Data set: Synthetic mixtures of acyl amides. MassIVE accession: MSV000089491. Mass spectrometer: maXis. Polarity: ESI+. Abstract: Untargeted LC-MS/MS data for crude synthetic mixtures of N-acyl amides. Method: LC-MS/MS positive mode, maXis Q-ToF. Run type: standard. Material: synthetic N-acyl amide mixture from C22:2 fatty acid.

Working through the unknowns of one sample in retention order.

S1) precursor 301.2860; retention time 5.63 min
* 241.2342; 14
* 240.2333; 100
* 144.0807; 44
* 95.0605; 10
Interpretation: Ion formula probably C17H37N2O2+.
Fragment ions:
95.0605 C5H7N2+
240.2333 C15H30NO+ (C2H7NO lost)
Chance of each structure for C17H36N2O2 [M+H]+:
lauramidopropyl dimethylamine oxide, CCCCCCCCCCCC(=O)NCCC[N+](C)(C)[O-], p=0.42
none of these, p=0.58

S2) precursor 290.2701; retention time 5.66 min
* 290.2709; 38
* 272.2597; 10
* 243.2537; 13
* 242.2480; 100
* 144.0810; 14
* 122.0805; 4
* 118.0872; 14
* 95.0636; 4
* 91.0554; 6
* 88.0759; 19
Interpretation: Ion formula probably C16H36NO3+.
Fragment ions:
88.0759 C4H10NO+
91.0554 C7H7+ (C9H29NO3 lost)
118.0872 C5H12NO2+ (C11H24O lost)
122.0805 C4H12NO3+ (C12H24 lost)
242.2480 C15H32NO+ (CH4O2 lost)
272.2597 C16H34NO2+ (H2O lost)
290.2709 C16H36NO3+ precursor
Chance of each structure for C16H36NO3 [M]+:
dodecyl-hydroxy-bis(2-hydroxyethyl)azanium, CCCCCCCCCCCC[N+](O)(CCO)CCO, p=0.43
none of these, p=0.57

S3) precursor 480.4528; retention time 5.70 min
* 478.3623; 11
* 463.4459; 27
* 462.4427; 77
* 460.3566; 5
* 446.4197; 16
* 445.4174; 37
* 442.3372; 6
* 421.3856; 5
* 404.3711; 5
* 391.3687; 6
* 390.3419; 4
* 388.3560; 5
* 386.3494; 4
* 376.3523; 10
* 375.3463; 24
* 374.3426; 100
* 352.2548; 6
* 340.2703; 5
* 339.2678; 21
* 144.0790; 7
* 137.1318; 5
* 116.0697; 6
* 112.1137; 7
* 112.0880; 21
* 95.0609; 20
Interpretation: Neutral losses: H2O to 462.4427. By mass alone: 95.0609 C5H7N2+. Candidate ion formulas, none certain: C29H58N3O2+ 0.24. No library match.
